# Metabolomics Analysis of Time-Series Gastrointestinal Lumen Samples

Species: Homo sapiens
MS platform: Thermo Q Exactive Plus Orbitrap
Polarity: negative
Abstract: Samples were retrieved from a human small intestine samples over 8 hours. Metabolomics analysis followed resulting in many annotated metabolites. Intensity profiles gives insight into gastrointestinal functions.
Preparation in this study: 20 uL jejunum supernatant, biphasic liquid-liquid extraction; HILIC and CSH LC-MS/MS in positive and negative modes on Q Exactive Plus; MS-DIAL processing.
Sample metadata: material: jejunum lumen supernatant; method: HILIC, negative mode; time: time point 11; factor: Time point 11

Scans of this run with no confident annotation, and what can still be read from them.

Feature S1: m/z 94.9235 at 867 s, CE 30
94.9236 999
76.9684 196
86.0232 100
Likely inorganic or metal-containing ion. A better scan would help confirm this. Confidence 0.74.

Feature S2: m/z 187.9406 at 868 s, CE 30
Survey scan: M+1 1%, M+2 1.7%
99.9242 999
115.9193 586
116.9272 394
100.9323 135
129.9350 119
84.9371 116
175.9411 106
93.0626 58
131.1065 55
Likely inorganic or metal-containing ion. Confidence 0.80.

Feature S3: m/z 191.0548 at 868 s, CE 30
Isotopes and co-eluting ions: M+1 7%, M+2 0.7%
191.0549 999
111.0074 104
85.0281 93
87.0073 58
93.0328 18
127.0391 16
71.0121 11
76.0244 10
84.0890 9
Likely Quinic acid, O=C(O)C1(O)CC(O)C(O)C(O)C1 or a close isomer (C7H12O6, [M-H]-). Class: Organooxygen compounds. Confidence 0.86.
Structure candidates for C7H12O6 [M-H]-, most likely first: Quinic acid, O=C(O)C1(O)CC(O)C(O)C(O)C1: 40% | something else: 60%
Assigned peaks: 71.0121: C3H3O2- | 85.0281: C4H5O2- | 87.0073: C3H3O3- | 93.0328: C6H5O- loss of CH6O5 | 111.0074: C5H3O3- loss of C2H8O3 | 127.0391: C6H7O3- loss of CH2O2 + H2O | 191.0549: C7H11O6- (precursor)

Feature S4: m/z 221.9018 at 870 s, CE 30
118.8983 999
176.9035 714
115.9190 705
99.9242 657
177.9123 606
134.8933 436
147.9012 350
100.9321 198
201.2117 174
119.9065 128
Likely inorganic or metal-containing ion. Confidence 0.80.

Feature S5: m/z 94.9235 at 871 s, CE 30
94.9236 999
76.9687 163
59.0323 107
Likely inorganic or metal-containing ion. A better scan would help confirm this. Confidence 0.75.

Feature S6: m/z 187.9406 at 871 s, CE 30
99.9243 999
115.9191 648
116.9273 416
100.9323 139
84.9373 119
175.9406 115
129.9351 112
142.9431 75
Likely inorganic or metal-containing ion. Confidence 0.80.

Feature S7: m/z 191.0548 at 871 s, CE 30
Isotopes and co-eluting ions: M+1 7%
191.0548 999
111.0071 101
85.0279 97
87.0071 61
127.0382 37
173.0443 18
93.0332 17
Likely Quinic acid, O=C(O)C1(O)CC(O)C(O)C(O)C1 or a close isomer (C7H12O6, [M-H]-). Class: Organooxygen compounds. Confidence 0.86.
Structure candidates for C7H12O6 [M-H]-, most likely first: Quinic acid, O=C(O)C1(O)CC(O)C(O)C(O)C1: 40% | something else: 60%
Assigned peaks: 85.0279: C4H5O2- | 87.0071: C3H3O3- | 93.0332: C6H5O- loss of CH6O5 | 111.0071: C5H3O3- loss of C2H8O3 | 127.0382: C6H7O3- loss of CH2O2 + H2O | 173.0443: C7H9O5- loss of H2O | 191.0548: C7H11O6- (precursor)

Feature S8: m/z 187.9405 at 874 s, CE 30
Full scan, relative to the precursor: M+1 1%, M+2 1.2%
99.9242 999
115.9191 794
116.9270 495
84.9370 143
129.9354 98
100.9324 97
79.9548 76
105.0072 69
Likely inorganic or metal-containing ion. Confidence 0.80.
